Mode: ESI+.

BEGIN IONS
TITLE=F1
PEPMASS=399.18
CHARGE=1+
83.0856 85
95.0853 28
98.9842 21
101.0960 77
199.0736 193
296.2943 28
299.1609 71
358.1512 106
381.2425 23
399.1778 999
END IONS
Small ions: 101.0960 C6H13O+, 95.0853 C7H11+, 83.0856 C6H11+. RT 633 s.

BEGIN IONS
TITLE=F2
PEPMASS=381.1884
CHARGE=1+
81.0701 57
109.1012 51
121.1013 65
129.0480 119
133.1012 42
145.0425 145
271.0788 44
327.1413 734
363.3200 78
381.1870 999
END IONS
Small ions: 133.1012 C10H13+, 121.1013 C9H13+, 109.1012 C8H13+, 81.0701 C6H9+. RT 622 s.

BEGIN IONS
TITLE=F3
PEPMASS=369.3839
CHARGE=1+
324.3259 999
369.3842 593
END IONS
Not annotated. RT 626 s.

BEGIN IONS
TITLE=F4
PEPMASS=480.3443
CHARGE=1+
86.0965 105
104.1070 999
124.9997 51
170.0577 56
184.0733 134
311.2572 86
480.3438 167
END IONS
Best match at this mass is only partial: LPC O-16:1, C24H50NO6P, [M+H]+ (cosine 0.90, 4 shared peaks). Small ions: 104.1070 C5H14NO+, 86.0965 C5H12N+. Commonly read as 104.1070 (choline), though other structures fit. RT 599 s.

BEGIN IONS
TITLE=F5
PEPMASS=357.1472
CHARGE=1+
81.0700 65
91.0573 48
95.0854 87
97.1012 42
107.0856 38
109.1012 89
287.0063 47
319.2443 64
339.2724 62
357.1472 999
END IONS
Small ions: 109.1012 C8H13+, 107.0856 C8H11+, 97.1012 C7H13+, 95.0854 C7H11+, 81.0700 C6H9+. RT 628 s.

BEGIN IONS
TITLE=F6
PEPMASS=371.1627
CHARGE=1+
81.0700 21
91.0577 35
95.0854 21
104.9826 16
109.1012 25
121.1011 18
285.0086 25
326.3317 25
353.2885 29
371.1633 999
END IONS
Reads as siloxane background ion. This scan alone may not settle the call. RT 636 s.

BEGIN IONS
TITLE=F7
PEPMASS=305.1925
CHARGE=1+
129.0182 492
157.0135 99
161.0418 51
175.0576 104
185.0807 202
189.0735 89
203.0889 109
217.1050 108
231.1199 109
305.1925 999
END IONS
Not annotated. RT 635 s.

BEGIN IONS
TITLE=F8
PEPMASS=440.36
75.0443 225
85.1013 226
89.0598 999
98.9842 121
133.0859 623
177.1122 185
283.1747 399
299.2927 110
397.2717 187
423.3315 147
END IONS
Small ions: 133.0859 C6H13O3+, 89.0598 C4H9O2+, 85.1013 C6H13+, 75.0443 C3H7O2+. Commonly read as 133.0859 (polyethylene glycol unit), 89.0598 (polyethylene glycol unit), though other structures fit. RT 619 s.

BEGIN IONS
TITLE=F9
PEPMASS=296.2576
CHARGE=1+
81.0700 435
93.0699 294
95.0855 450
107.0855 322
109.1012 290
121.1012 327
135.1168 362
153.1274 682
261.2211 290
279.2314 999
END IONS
Small ions: 153.1274 C10H17O+, 135.1168 C10H15+, 121.1012 C9H13+, 95.0855 C7H11+, 81.0700 C6H9+. RT 617 s.

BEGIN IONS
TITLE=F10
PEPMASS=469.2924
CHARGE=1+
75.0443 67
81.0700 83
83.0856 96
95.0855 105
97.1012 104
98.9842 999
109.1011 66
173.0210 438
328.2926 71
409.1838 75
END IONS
Small ions: 97.1012 C7H13+, 95.0855 C7H11+, 83.0856 C6H11+, 81.0700 C6H9+, 75.0443 C3H7O2+. RT 620 s.

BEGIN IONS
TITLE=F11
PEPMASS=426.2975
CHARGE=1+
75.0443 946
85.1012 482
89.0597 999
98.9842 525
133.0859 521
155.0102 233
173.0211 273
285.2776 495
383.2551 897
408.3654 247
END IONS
Small ions: 133.0859 C6H13O3+, 89.0597 C4H9O2+, 85.1012 C6H13+, 75.0443 C3H7O2+. Commonly read as 133.0859 (polyethylene glycol unit), 89.0597 (polyethylene glycol unit), though other structures fit. RT 600 s.

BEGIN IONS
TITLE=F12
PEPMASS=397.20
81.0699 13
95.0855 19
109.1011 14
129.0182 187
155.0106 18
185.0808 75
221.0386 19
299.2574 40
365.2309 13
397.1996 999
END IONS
Small ions: 129.0182 C5H5O4+, 109.1011 C8H13+, 95.0855 C7H11+, 81.0699 C6H9+. RT 626 s.

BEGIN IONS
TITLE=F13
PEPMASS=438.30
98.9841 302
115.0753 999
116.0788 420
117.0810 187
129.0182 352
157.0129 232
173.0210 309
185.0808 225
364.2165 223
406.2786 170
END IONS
Small ions: 157.0129 C6H5O5+, 129.0182 C5H5O4+, 115.0753 C6H11O2+. RT 597 s.

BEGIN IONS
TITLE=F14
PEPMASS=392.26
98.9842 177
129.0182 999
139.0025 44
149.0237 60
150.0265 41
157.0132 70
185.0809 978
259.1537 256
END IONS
Small ions: 157.0132 C6H5O5+, 129.0182 C5H5O4+. RT 633 s.

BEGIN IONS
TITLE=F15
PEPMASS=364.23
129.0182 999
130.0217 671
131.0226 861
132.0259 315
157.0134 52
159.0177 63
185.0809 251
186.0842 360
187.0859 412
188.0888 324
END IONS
Small ions: 157.0134 C6H5O5+, 129.0182 C5H5O4+. RT 633 s.

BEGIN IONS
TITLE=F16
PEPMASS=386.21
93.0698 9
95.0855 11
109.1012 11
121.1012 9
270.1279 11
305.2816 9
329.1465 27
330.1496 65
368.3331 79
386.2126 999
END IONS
Small ions: 121.1012 C9H13+, 109.1012 C8H13+, 95.0855 C7H11+, 93.0698 C7H9+. RT 634 s.

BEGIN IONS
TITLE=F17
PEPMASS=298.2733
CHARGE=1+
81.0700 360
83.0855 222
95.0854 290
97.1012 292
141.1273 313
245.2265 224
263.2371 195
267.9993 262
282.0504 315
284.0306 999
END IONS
Small ions: 141.1273 C9H17O+, 97.1012 C7H13+, 95.0854 C7H11+, 83.0855 C6H11+, 81.0700 C6H9+. RT 629 s.

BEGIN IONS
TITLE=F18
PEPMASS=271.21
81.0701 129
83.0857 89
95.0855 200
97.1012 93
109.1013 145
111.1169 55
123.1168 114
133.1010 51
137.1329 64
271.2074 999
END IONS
Small ions: 123.1168 C9H15+, 109.1013 C8H13+, 97.1012 C7H13+, 95.0855 C7H11+, 81.0701 C6H9+. RT 635 s.

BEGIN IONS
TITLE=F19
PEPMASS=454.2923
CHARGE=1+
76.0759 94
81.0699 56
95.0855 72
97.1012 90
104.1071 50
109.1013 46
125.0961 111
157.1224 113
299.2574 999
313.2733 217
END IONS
Small ions: 157.1224 C9H17O2+, 125.0961 C8H13O+, 97.1012 C7H13+, 95.0855 C7H11+, 76.0759 C3H10NO+. RT 598 s.

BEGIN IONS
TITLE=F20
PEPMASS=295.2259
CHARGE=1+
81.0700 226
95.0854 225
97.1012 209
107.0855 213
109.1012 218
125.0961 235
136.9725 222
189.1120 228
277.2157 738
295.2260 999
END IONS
Small ions: 125.0961 C8H13O+, 109.1012 C8H13+, 107.0855 C8H11+, 95.0854 C7H11+, 81.0700 C6H9+. RT 605 s.

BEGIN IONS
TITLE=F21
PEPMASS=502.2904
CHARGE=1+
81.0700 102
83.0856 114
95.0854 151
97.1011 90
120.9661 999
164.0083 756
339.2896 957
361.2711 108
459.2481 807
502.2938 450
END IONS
Small ions: 97.1011 C7H13+, 95.0854 C7H11+, 83.0856 C6H11+, 81.0700 C6H9+. RT 612 s.

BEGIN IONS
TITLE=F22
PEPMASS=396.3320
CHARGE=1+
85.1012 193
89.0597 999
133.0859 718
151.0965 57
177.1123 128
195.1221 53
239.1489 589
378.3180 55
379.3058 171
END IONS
Small ions: 151.0965 C6H15O4+, 133.0859 C6H13O3+, 89.0597 C4H9O2+, 85.1012 C6H13+. Commonly read as 133.0859 (polyethylene glycol unit), 89.0597 (polyethylene glycol unit), though other structures fit. RT 619 s.

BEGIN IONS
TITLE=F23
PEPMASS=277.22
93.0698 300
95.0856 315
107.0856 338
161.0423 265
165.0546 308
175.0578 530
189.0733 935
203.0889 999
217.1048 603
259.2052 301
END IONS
Not annotated. RT 605 s.

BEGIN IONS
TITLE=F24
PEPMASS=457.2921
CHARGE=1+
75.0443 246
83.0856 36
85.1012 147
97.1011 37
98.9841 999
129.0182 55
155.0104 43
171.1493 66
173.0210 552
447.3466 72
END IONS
Small ions: 171.1493 C9H19N2O+, 129.0182 C5H5O4+, 85.1012 C6H13+, 75.0443 C3H7O2+. RT 614 s.

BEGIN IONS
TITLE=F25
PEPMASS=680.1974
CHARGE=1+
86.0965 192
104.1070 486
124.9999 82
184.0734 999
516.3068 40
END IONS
Small ions: 104.1070 C5H14NO+, 86.0965 C5H12N+. Commonly read as 104.1070 (choline), though other structures fit. RT 603 s.

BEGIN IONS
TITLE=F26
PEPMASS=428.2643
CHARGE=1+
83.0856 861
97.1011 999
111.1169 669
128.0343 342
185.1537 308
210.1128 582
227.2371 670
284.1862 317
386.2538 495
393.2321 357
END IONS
Small ions: 128.0343 C5H6NO3+, 111.1169 C8H15+, 97.1011 C7H13+, 83.0856 C6H11+. RT 629 s.

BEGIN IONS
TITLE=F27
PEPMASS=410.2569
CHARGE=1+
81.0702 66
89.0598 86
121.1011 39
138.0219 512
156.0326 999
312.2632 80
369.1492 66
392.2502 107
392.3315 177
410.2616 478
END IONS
Small ions: 89.0598 C4H9O2+, 81.0702 C6H9+. RT 620 s.

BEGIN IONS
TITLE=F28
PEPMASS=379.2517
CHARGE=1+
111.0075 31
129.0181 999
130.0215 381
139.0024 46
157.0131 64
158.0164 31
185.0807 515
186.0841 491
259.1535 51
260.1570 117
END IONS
Tentatively Tributyl citrate, CCCCOC(=O)CC(O)(CC(=O)OCCCC)C(=O)OCCCC (C18H32O7, [M+NH4]+). The selected precursor is its M+1 isotope peak. RT 631 s.

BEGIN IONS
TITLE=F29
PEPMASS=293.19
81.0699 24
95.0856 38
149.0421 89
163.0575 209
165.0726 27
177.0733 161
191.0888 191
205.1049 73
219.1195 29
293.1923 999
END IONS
Small ions: 95.0856 C7H11+, 81.0699 C6H9+. RT 634 s.

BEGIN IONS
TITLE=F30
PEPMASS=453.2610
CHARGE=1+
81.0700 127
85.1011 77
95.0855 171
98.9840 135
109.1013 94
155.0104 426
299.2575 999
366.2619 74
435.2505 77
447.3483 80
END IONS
Small ions: 109.1013 C8H13+, 95.0855 C7H11+, 85.1011 C6H13+, 81.0700 C6H9+. RT 615 s.

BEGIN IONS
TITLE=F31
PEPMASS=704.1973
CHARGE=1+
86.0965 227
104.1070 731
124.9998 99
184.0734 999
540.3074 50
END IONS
Small ions: 104.1070 C5H14NO+, 86.0965 C5H12N+. Commonly read as 104.1070 (choline), though other structures fit. RT 603 s.

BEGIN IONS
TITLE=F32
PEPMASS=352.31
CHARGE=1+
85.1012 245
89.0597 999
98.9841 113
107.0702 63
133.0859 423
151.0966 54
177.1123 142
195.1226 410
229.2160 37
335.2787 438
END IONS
Small ions: 151.0966 C6H15O4+, 133.0859 C6H13O3+, 107.0702 C4H11O3+, 89.0597 C4H9O2+, 85.1012 C6H13+. Commonly read as 133.0859 (polyethylene glycol unit), 89.0597 (polyethylene glycol unit), though other structures fit. RT 621 s.

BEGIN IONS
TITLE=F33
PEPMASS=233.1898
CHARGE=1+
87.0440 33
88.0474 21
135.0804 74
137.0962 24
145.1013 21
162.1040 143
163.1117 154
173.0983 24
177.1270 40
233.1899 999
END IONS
Small ions: 163.1117 C11H15O+, 145.1013 C11H13+, 137.0962 C9H13O+, 135.0804 C9H11O+. RT 625 s.

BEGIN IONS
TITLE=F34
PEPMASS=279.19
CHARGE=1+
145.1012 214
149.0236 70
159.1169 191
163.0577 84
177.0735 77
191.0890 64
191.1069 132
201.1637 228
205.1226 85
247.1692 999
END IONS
Small ions: 159.1169 C12H15+, 145.1012 C11H13+. RT 620 s.

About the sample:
Source given for the study: environmental samples
MS platform: Q Exactive
Preparation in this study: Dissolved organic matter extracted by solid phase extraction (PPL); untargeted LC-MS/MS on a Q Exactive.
This injection: material: coral reef dissolved organic matter (PPL extract); extract: solid phase extraction PPL; setting: coral reef incubation experiment
Project: Coral reef DOM - REACTOME Hawaii 2017
